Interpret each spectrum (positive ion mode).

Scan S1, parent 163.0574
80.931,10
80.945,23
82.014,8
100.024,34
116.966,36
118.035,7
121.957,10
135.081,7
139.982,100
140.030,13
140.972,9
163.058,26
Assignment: The ion is C10H11S+. Possibly formed in the source. Some main peaks are unassigned, so the spectrum may be mixed. Eluted at 272 s.

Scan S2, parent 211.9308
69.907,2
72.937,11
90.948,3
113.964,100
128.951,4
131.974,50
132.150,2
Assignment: Likely inorganic or metal-containing ion. Eluted at 31 s.

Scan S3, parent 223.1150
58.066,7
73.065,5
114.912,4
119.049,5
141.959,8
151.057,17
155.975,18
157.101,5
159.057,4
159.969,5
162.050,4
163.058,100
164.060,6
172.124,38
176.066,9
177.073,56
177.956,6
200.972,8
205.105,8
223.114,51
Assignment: Likely formula C13H18OS ([M+H]+, ion C13H19OS+). Eluted at 270 s.
Peaks: m/z 73.065 C4H9O+ | m/z 119.049 C8H7O+ | m/z 151.057 C9H11S+ | m/z 157.101 C12H13+ | m/z 163.058 C10H11S+ | m/z 172.124 C13H16+• | m/z 177.073 C11H13S+ | m/z 205.105 C13H17S+ | m/z 223.114 C13H19OS+ (precursor)

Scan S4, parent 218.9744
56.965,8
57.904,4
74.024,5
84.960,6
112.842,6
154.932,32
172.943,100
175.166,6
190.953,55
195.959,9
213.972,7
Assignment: Likely inorganic or metal-containing ion. Eluted at 55 s.

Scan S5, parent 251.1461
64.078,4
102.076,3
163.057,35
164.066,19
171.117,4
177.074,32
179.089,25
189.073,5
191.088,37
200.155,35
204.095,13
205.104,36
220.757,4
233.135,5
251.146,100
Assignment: Ion formula probably C15H23OS+. Eluted at 313 s.
Peaks: m/z 163.057 C10H11S+ | m/z 164.066 C10H12S+• | m/z 171.117 C13H15+ | m/z 177.074 C11H13S+ | m/z 179.089 C11H15S+ | m/z 189.073 C12H13S+ | m/z 191.088 C12H15S+ | m/z 205.104 C13H17S+ | m/z 233.135 C15H21S+ | m/z 251.146 C15H23OS+ (precursor)

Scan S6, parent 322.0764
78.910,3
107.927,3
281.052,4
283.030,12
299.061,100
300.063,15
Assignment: Likely siloxane background ion. Eluted at 407 s.

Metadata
Mass spectrometer: Q Exactive
Sample: run type: blank
Project: ONR Primary - Rat - fecal
Tags: ONR, Stool, metabolomics, sleep, GNPS
Repository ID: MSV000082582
